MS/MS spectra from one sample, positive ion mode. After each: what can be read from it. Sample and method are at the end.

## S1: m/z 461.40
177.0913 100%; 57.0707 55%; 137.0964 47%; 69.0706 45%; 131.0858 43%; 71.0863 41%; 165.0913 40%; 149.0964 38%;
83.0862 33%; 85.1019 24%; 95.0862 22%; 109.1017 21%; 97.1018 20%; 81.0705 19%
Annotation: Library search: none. No formula scored well. Low-mass fragments fit 109.1017 C8H13+, 97.1018 C7H13+, 95.0862 C7H11+, 85.1019 C6H13+, 83.0862 C6H11+, 81.0705 C6H9+, 71.0863 C5H11+, 69.0706 C5H9+, 57.0707 C4H9+. RT 8.9 min.

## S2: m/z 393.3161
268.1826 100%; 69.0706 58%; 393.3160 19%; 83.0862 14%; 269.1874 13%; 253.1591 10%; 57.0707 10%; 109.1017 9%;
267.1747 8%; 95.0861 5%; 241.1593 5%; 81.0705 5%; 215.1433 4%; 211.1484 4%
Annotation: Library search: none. No formula scored well. Low-mass fragments fit 109.1017 C8H13+, 83.0862 C6H11+, 69.0706 C5H9+, 57.0707 C4H9+. RT 8.9 min.

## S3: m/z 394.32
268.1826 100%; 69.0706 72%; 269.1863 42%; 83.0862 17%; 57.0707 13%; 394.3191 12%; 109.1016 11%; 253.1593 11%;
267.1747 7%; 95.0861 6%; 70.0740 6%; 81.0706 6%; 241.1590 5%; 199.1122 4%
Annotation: Tentative composition C28H41O+. What was isolated is the M+1 isotope of that ion. Estimated probability 0.71. RT 8.9 min.

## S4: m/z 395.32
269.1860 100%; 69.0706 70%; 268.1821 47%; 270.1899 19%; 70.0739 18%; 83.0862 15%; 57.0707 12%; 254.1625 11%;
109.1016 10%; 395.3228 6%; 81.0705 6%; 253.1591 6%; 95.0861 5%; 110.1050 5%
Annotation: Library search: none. No formula scored well. Low-mass fragments fit 95.0861 C7H11+, 83.0862 C6H11+, 81.0705 C6H9+, 69.0706 C5H9+, 57.0707 C4H9+. RT 9.0 min.

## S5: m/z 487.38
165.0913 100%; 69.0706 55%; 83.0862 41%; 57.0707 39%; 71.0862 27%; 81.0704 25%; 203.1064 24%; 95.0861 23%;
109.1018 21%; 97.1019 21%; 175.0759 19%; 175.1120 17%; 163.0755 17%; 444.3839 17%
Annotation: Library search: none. No formula scored well. Low-mass fragments fit 109.1018 C8H13+, 97.1019 C7H13+, 95.0861 C7H11+, 83.0862 C6H11+, 81.0704 C6H9+, 71.0862 C5H11+, 69.0706 C5H9+, 57.0707 C4H9+. RT 9.0 min.

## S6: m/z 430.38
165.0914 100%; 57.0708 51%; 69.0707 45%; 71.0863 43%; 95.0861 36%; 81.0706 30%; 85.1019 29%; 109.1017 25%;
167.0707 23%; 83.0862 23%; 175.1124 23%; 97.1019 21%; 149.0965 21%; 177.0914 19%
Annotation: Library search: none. No formula scored well. Low-mass fragments fit 109.1017 C8H13+, 97.1019 C7H13+, 95.0861 C7H11+, 85.1019 C6H13+, 83.0862 C6H11+, 81.0706 C6H9+, 71.0863 C5H11+, 69.0707 C5H9+, 57.0708 C4H9+. RT 9.0 min.

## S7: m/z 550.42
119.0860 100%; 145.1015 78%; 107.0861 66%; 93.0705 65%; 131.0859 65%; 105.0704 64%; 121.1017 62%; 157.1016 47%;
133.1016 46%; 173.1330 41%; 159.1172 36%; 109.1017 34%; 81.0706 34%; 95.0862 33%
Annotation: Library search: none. No formula scored well. Low-mass fragments fit 109.1017 C8H13+, 107.0861 C8H11+, 105.0704 C8H9+, 95.0862 C7H11+, 93.0705 C7H9+, 81.0706 C6H9+. RT 9.0 min.

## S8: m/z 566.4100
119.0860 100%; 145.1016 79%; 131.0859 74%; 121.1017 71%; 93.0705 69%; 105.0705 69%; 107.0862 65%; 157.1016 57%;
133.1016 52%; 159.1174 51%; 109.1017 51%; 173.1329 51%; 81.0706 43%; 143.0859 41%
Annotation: Tentative composition C40H53O2+. What was isolated is the M+1 isotope of that ion. Estimated probability 0.68. RT 9.0 min.

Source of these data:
Source: Euphorbiaceae
Instrument: Q-Exactive Plus
Preparation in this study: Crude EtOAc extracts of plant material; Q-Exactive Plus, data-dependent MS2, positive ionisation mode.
Setting: New Caledonia
Method: Q-Exactive Plus, ddMS2, positive mode
Extract: ethyl acetate
Material: plant crude extract
Data set: New Caledonian Euphorbiaceae part1
Accession: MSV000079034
